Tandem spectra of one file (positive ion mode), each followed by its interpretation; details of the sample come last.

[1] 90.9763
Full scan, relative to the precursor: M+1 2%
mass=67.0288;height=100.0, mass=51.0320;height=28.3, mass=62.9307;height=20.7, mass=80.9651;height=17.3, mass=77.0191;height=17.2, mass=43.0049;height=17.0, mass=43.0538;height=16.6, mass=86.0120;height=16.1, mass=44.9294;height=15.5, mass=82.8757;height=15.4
Formula: undetermined. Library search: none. tR 8.3 min. CE 30.

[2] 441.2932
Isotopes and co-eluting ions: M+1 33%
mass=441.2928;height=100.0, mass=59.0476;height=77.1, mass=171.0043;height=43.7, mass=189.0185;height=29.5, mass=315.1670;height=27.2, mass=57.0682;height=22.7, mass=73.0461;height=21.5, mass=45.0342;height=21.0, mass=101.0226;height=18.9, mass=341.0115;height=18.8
Small ions: 45.0342 C2H5O+. Formula: undetermined. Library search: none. tR 7.7 min. CE 30.

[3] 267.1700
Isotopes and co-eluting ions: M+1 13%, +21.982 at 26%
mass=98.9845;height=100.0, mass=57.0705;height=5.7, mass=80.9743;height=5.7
[M+H]+ of C12H27O4P; best candidate, uncertain: Tributyl phosphate, CCCCOP(=O)(OCCCC)OCCCC. Class: Organic phosphoric acids and derivatives. Estimated probability 0.51. tR 7.0 min. CE 30.
Fragment ions: 57.0705 C4H9+; 80.9743 H2O3P+ (C12H26O lost); 98.9845 H4O4P+ (C12H24 lost)
Ranked candidates for C12H27O4P [M+H]+: Tributyl phosphate, CCCCOP(=O)(OCCCC)OCCCC, p=0.51; Triisobutyl phosphate, CC(C)COP(=O)(OCC(C)C)OCC(C)C, p=0.06; none of these, p=0.43

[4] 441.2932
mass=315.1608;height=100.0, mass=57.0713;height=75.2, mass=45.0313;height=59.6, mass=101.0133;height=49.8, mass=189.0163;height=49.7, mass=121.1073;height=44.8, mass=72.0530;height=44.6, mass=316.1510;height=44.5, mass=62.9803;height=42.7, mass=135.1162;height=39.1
Best ion formula, uncertain: C26H42NaO4+. This ion alone may not settle the call. Some main peaks are unassigned, so the spectrum may be mixed. tR 7.2 min. CE 30.

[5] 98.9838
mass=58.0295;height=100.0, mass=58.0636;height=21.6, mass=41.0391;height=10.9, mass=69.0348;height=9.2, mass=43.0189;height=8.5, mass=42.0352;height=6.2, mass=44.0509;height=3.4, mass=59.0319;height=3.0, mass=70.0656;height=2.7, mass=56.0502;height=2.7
Best ion formula, uncertain: H4O4P+. Possibly formed in the source. Some main peaks are unassigned, so the spectrum may be mixed. tR 7.0 min. CE 30.

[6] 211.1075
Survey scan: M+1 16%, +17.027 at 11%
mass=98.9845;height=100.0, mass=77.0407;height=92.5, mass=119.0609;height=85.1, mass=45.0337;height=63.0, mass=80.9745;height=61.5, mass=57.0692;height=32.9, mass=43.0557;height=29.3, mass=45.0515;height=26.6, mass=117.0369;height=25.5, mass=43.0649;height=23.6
Small ions: 57.0692 C4H9+, 45.0337 C2H5O+, 43.0557 C3H7+. Formula: undetermined. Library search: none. tR 7.0 min. CE 30.

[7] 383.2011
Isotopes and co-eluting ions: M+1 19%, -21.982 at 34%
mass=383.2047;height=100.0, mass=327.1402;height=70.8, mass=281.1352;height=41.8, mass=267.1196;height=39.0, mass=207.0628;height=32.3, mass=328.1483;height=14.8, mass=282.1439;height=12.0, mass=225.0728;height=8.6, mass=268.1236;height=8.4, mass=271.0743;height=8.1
[M+Na]+ of C18H32O7; a weak lead is Tributyl citrate, CCCCOC(=O)CC(O)(CC(=O)OCCCC)C(=O)OCCCC or something close to it. Estimated probability 0.59. tR 7.2 min. CE 30.
Fragment ions: 207.0628 C9H12NaO4+ (C9H20O3 lost); 225.0728 C9H14NaO5+ (C9H18O2 lost); 267.1196 C12H20NaO5+ (C6H12O2 lost); 281.1352 C13H22NaO5+ (C5H10O2 lost); 327.1402 C14H24NaO7+ (C4H8 lost); 383.2047 C18H32NaO7+ (precursor)
Ranked candidates for C18H32O7 [M+Na]+: Tributyl citrate, CCCCOC(=O)CC(O)(CC(=O)OCCCC)C(=O)OCCCC, p=0.44; tris(2-methylpropyl) 2-hydroxypropane-1,2,3-tricarboxylate, CC(C)COC(=O)CC(O)(CC(=O)OCC(C)C)C(=O)OCC(C)C, p=0.20; CCCCOC(=O)CC(O)(C(=O)O)C(CCCC)C(=O)OCCCC, p=0.04; tributan-2-yl 2-hydroxypropane-1,2,3-tricarboxylate, CCC(C)OC(=O)CC(O)(CC(=O)OC(C)CC)C(=O)OC(C)CC, p=0.04; none of these, p=0.28

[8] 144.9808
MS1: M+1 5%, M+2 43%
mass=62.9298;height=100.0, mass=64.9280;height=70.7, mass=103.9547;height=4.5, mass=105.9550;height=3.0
Likely inorganic or metal-containing ion. Estimated probability 0.80. tR 8.8 min. CE 30.

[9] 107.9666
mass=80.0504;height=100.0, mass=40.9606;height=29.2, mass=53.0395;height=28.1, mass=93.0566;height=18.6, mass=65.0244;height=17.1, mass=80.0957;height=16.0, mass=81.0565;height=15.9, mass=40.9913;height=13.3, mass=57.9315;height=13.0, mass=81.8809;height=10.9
Formula: undetermined. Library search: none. tR 8.2 min. CE 30.

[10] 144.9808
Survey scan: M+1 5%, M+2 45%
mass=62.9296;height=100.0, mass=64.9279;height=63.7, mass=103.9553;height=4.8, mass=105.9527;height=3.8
Likely inorganic or metal-containing ion. Estimated probability 0.80. tR 9.4 min. CE 30.

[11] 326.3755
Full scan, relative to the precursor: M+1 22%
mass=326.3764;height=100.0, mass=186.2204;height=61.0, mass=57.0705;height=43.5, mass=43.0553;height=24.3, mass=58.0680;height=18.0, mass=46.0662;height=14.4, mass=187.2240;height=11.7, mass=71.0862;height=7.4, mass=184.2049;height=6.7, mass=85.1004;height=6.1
Likely Didecyl-dimethylammonium, CCCCCCCCCC[N+](C)(C)CCCCCCCCCC or a close isomer (C22H48N, [M]+). Estimated probability 0.79. tR 8.4 min. CE 30.
Fragment ions: 43.0553 C3H7+; 46.0662 C2H8N+; 57.0705 C4H9+; 71.0862 C5H11+; 85.1004 C6H13+; 184.2049 C12H26N+ (C10H22 lost); 186.2204 C12H28N+ (C10H20 lost); 326.3764 C22H48N+ (precursor)
Ranked candidates for C22H48N [M]+: Didecyl-dimethylammonium, CCCCCCCCCC[N+](C)(C)CCCCCCCCCC, p=0.46; none of these, p=0.54

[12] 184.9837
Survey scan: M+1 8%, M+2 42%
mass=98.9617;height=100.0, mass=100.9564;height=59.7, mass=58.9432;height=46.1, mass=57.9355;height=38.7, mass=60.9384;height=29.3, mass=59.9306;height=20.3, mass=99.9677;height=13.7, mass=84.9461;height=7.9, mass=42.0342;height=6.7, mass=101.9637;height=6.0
Likely inorganic or metal-containing ion. Estimated probability 0.80. tR 9.5 min. CE 30.

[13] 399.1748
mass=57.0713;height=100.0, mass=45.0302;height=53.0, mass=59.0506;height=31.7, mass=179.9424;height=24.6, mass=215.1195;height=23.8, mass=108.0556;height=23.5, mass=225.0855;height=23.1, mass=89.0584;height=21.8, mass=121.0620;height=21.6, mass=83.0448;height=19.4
Ion formula C18H32KO7+; adduct and structure open. This ion alone may not settle the call. Some main peaks are unassigned, so the spectrum may be mixed. tR 7.3 min. CE 30.

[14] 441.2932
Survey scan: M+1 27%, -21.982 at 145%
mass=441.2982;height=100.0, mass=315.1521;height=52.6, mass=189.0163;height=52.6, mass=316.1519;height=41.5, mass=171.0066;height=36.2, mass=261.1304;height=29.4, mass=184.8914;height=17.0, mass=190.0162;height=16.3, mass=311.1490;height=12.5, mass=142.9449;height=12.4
Ion formula C26H42NaO4+; adduct and structure open. This ion alone may not settle the call. tR 8.2 min. CE 30.

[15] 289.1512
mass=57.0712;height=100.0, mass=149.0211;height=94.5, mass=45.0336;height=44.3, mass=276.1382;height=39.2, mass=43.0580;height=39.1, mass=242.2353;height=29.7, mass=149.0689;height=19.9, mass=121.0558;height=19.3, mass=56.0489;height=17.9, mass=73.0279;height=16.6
Ion formula C12H27NaO4P+; adduct and structure open. This ion alone may not settle the call. Some main peaks are unassigned, so the spectrum may be mixed. tR 7.0 min. CE 30.

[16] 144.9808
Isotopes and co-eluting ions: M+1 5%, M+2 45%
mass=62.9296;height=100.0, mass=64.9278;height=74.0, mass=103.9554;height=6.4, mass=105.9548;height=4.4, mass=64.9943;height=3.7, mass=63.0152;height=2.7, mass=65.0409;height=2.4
Likely inorganic or metal-containing ion. Estimated probability 0.80. tR 8.3 min. CE 30.

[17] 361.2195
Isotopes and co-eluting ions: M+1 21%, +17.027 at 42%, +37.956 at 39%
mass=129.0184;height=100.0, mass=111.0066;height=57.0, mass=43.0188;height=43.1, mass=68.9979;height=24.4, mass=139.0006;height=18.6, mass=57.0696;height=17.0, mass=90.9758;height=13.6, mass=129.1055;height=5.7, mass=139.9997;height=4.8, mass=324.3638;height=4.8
Likely formula C18H32O7 ([M+H]+, ion C18H33O7+). Class: Carboxylic acids and derivatives. Estimated probability 0.89. tR 7.2 min. CE 30.
Fragment ions: 43.0188 C2H3O+; 57.0696 C4H9+; 68.9979 C3HO2+; 111.0066 C5H3O3+; 129.0184 C5H5O4+
Ranked candidates for C18H32O7 [M+H]+: Tributyl citrate, CCCCOC(=O)CC(O)(CC(=O)OCCCC)C(=O)OCCCC, p=0.25; tris(2-methylpropyl) 2-hydroxypropane-1,2,3-tricarboxylate, CC(C)COC(=O)CC(O)(CC(=O)OCC(C)C)C(=O)OCC(C)C, p=0.05; 5-hexoxy-3-hexoxycarbonyl-3-hydroxy-5-oxopentanoic acid, CCCCCCOC(=O)CC(O)(CC(=O)O)C(=O)OCCCCCC, p=0.03; none of these, p=0.67

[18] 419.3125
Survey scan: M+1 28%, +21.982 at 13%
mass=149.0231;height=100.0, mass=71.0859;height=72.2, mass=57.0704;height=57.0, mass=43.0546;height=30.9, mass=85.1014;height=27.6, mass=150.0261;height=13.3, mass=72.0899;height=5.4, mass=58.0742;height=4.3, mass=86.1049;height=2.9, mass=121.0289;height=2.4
[M+H]+ of C26H42O4; a weak lead is Diisononyl phthalate, CC(C)CCCCCCOC(=O)c1ccccc1C(=O)OCCCCCCC(C)C or something close to it. Class: Benzene and substituted derivatives. Estimated probability 0.59. tR 7.0 min. CE 30.
Fragment ions: 43.0546 C3H7+; 57.0704 C4H9+; 71.0859 C5H11+; 85.1014 C6H13+; 149.0231 C8H5O3+
Ranked candidates for C26H42O4 [M+H]+: Diisononyl phthalate, CC(C)CCCCCCOC(=O)c1ccccc1C(=O)OCCCCCCC(C)C, p=0.59; Bis(3,5,5-trimethylhexyl) phthalate, CC(CCOC(=O)c1ccccc1C(=O)OCCC(C)CC(C)(C)C)CC(C)(C)C, p=0.08; none of these, p=0.33

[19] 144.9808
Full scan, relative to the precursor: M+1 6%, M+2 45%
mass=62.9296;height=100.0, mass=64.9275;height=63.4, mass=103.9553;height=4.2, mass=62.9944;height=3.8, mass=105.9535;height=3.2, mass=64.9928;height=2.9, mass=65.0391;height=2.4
Likely inorganic or metal-containing ion. Estimated probability 0.80. tR 7.3 min. CE 30.

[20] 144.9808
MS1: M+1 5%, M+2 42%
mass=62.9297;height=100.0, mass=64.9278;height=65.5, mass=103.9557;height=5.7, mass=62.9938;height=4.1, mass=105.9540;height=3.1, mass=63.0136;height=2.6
Likely inorganic or metal-containing ion. Estimated probability 0.80. tR 7.8 min. CE 30.

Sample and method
Instrument: Agilent 6530 QTOF
Study design: Male mice were fed a low-fat diet, a high-fat diet, or a high-fat diet followed by reversal to low-fat diet. Serum metabolomes and lipidomes were profiled to test whether obesity and weight loss cause reversible metabolic changes.
This injection: method: metabolomics, positive mode, reversed phase C18, Agilent 6530 QTOF; run type: pooled QC; chromatography: Reversed phase; Agilent ZORBAX Eclipse Plus C18 (50 x 2.1mm,1.8um); material: Blood (serum)
Data set: A multi-omic census reveals obesity-associated microRNA miR-let-7 as novel instigator of adipose mitochondrial dysfunction and of intergenerational metabolic decline.
